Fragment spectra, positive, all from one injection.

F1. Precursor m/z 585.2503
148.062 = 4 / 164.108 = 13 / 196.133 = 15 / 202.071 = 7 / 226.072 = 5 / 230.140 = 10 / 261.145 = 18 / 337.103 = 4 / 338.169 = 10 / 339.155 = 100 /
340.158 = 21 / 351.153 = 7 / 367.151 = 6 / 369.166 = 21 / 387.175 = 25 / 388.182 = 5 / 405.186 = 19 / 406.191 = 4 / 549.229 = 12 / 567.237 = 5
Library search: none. Candidate ion formulas, none certain: C23H41N2O15+ (100% of fragment height). Mass differences fit 2 H2O to 549.229, C6H12O6 to 405.186, C12H20O10 to 261.145. Elutes at 27 s.

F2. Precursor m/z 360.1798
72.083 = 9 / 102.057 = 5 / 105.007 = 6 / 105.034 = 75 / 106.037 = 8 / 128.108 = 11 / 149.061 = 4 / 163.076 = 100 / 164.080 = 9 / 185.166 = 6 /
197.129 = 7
Tentatively Di(propylene glycol) dibenzoate, CC(COCC(C)OC(=O)c1ccccc1)OC(=O)c1ccccc1 (C20H22O5, [M+NH4]+). Confidence 0.61. Elutes at 40 s.
Chance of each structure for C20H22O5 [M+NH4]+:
Di(propylene glycol) dibenzoate, CC(COCC(C)OC(=O)c1ccccc1)OC(=O)c1ccccc1, p=61%
2-(2-benzoyloxypropoxy)propyl benzoate, CC(COC(=O)c1ccccc1)OCC(C)OC(=O)c1ccccc1, p=14%
2-(1-benzoyloxypropan-2-yloxy)propyl benzoate, CC(COC(=O)c1ccccc1)OC(C)COC(=O)c1ccccc1, p=6%
3-(3-benzoyloxypropoxy)propyl benzoate, O=C(OCCCOCCCOC(=O)c1ccccc1)c1ccccc1, p=4%
something else, p=15%

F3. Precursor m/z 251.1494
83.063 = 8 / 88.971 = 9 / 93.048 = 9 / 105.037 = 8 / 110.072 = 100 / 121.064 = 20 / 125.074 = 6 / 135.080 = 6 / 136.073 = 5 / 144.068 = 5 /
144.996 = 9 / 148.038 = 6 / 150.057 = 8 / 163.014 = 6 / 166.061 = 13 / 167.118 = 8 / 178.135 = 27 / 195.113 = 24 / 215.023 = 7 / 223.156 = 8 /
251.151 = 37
Tentative composition C12H19N4O2+. Confidence 0.56. Elutes at 28 s.
Chance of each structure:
Cyclo(histidyl-leucyl), CC(C)CC1NC(=O)C(Cc2cnc[nH]2)NC1=O as [M+H]+, p=13%
Histidinyl-Leucine, CC(C)CC(NC(=O)C(N)Cc1c[nH]cn1)C(=O)O as [M+H-H2O]+, p=8%
something else, p=79%

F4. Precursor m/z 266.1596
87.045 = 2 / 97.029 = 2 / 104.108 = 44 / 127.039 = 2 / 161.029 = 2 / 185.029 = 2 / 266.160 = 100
Tentatively C[N+](C)(C)CCOC1OC(CO)C(O)C(O)C1O or a related isomer (C11H24NO6, [M]+). Confidence 0.61. Elutes at 16 s.
Chance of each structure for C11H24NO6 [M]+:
C[N+](C)(C)CCOC1OC(CO)C(O)C(O)C1O, p=61%
something else, p=39%

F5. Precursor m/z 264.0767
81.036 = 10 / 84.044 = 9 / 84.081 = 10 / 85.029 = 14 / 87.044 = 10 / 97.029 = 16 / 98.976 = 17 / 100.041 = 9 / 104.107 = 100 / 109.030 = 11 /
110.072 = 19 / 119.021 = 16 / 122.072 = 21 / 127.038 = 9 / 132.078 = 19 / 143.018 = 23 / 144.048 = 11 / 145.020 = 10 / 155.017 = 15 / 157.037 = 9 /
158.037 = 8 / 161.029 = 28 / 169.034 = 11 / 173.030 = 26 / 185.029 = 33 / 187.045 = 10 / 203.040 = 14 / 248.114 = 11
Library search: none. No confident formula. Low-mass fragments fit 104.107 C5H14NO+, 85.029 C4H5O2+, 84.081 C5H10N+. Commonly read as 104.107 (choline), though other structures fit. Elutes at 19 s.

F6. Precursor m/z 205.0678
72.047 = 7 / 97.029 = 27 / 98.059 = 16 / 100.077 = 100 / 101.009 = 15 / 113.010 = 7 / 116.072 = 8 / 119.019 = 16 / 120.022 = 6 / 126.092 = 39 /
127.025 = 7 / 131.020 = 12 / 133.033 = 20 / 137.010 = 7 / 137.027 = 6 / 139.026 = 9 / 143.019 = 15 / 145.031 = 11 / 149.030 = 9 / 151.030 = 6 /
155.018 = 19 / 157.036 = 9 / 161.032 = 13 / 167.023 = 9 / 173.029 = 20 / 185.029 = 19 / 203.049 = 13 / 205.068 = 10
Tentative composition C6H14NaO6+. This scan alone may not settle the call. Much of the strong signal is not assigned to this ion. Elutes at 17 s.

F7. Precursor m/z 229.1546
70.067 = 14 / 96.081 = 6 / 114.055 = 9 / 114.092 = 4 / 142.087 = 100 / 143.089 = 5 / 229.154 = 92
Tentatively Tmap, CC(C(=O)N1CCCC1C(=O)[O-])[N+](C)(C)C (C11H21N2O3, [M]+). Confidence 0.69. Elutes at 22 s.
Chance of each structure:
Tmap, CC(C(=O)N1CCCC1C(=O)[O-])[N+](C)(C)C as [M]+, p=69%
C[N+](C)(C)CCC(=O)N1CCCC1C(=O)O as [M]+ (in silico), p=3%
something else, p=28%

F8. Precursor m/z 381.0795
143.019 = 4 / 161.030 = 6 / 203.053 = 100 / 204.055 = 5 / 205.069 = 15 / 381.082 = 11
Tentative composition C12H22KO11+. Another ion of the same compound would help confirm this. Elutes at 16 s.

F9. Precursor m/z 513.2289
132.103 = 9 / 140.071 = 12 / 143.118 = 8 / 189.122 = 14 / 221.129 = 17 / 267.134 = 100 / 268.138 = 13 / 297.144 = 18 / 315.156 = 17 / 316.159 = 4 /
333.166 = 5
Likely formula C20H36N2O13 ([M+H]+, ion C20H37N2O13+). Confidence 0.76. Elutes at 40 s.

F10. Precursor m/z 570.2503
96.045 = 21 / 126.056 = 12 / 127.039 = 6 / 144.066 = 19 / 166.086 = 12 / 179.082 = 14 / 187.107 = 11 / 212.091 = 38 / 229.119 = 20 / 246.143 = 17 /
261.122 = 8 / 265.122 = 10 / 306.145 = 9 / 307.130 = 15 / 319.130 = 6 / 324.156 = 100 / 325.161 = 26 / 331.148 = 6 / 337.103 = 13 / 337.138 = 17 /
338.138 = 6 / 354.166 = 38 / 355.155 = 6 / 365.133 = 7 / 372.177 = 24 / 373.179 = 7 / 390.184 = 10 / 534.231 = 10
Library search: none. No confident formula. Mass differences fit C12H20O10 to 246.143. Low-mass fragments fit 144.066 C6H10NO3+. Elutes at 36 s.

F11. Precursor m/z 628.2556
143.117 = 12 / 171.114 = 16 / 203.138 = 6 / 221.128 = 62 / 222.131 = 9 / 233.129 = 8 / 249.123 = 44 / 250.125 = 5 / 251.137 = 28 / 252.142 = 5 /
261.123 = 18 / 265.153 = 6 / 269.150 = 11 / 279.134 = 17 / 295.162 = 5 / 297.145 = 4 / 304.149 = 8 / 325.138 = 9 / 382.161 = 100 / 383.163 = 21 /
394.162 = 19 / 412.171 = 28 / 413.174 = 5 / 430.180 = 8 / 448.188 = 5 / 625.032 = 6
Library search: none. Candidate ion formulas, none certain: C24H42N3O16+ (93% of fragment height). Elutes at 30 s.

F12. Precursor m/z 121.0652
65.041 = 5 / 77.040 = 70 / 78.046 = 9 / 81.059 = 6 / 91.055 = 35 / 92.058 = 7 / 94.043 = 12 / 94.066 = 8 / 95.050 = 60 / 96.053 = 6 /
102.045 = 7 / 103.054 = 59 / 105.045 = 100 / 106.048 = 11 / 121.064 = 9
The ion is C8H9O+. Possibly formed in the source. Confidence 1.00. Elutes at 22 s.

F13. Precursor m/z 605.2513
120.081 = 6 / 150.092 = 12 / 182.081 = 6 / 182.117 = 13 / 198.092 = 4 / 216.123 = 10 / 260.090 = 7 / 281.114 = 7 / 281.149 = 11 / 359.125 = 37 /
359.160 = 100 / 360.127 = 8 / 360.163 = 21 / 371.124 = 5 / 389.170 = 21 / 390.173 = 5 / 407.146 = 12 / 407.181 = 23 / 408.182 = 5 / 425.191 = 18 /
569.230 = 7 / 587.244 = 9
Likely formula C26H40N2O14 ([M+H]+, ion C26H41N2O14+). Confidence 0.79. Elutes at 32 s.
Chance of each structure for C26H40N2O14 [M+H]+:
CC(C)C(NCC1(O)OCC(O)C(OC2OC(CO)C(O)C(O)C2O)C1O)C(=O)NC(Cc1ccc(O)cc1)C(=O)O (in silico), p=13%
CC(C)C(NCC(=O)C(O)C(OC1OC(CO)C(O)C(O)C1O)C(O)CO)C(=O)NC(Cc1ccc(O)cc1)C(=O)O (in silico), p=4%
something else, p=83%

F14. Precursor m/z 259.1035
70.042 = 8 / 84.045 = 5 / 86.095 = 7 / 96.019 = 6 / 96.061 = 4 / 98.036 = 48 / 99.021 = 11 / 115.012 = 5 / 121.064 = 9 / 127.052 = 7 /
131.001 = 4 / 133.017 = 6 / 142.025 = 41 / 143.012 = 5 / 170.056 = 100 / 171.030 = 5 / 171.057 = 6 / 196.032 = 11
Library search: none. Candidate ion formulas, none certain: C9H15N4O5+ (70% of fragment height). Low-mass fragments fit 86.095 C5H12N+, 84.045 C4H6NO+. Elutes at 41 s.

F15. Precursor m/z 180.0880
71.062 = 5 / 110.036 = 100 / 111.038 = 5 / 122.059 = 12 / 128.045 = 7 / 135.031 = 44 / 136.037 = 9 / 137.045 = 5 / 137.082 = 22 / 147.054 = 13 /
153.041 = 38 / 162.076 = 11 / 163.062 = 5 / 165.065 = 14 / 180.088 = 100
Tentatively CN(C)c1nc2nc[nH]c2c(=O)[nH]1 (C7H9N5O, [M+H]+). Confidence 0.52. Elutes at 24 s.
Chance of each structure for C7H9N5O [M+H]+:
CN(C)c1nc2nc[nH]c2c(=O)[nH]1, p=52%
something else, p=48%

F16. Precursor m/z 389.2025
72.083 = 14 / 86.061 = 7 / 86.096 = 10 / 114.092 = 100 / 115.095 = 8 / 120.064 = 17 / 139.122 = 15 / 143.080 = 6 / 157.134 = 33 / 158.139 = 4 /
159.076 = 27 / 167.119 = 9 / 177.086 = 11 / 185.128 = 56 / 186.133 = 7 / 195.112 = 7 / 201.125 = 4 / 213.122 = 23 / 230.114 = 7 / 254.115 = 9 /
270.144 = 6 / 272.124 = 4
Likely formula C16H28N4O7 ([M+H]+, ion C16H29N4O7+). Confidence 0.86. Elutes at 35 s.

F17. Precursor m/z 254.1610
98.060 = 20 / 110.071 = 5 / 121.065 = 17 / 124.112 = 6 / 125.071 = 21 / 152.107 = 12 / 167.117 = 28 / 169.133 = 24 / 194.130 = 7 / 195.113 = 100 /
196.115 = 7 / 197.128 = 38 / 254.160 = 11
Tentatively Verpacamide A, NC(N)=NCCCC1NC(=O)C2CCCN2C1=O or a related isomer (C11H19N5O2, [M+H]+). Confidence 0.62. Elutes at 26 s.
Chance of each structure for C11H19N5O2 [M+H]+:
Verpacamide A, NC(N)=NCCCC1NC(=O)C2CCCN2C1=O, p=62%
something else, p=38%

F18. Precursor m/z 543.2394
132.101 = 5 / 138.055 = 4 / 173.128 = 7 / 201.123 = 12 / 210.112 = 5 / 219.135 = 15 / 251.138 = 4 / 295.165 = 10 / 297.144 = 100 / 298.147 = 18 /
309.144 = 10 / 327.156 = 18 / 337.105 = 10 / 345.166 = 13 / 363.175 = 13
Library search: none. No confident formula. Mass differences fit C6H12O6 to 363.175, C12H20O10 to 219.135. Elutes at 33 s.

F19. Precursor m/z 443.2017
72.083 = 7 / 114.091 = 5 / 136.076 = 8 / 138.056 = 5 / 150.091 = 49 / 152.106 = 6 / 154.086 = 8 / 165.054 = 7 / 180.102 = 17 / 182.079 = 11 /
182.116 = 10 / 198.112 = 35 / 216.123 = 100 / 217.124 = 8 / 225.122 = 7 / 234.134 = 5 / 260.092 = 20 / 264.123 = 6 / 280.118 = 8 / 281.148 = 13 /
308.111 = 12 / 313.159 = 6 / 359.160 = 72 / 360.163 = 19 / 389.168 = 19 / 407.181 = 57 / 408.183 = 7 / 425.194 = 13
Likely formula C20H30N2O9 ([M+H]+, ion C20H31N2O9+). Confidence 0.84. Elutes at 36 s.
Chance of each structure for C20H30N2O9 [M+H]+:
CC(C)C(NCC1(O)OCC(O)C(O)C1O)C(=O)NC(Cc1ccc(O)cc1)C(=O)O, p=18%
CC(C)C(NCC(=O)C(O)C(O)C(O)CO)C(=O)NC(Cc1ccc(O)cc1)C(=O)O (in silico), p=10%
something else, p=72%

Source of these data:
Organism: Homo sapiens
Acquired on: maXis
Preparation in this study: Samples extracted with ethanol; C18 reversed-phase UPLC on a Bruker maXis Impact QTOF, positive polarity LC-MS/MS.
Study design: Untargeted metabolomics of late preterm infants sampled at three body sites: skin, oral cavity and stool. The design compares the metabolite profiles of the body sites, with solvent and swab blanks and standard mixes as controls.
Material: feces
Clinical group: healthy late preterm infant
Method: C18 RP-UPLC maXis Impact positive mode
MassIVE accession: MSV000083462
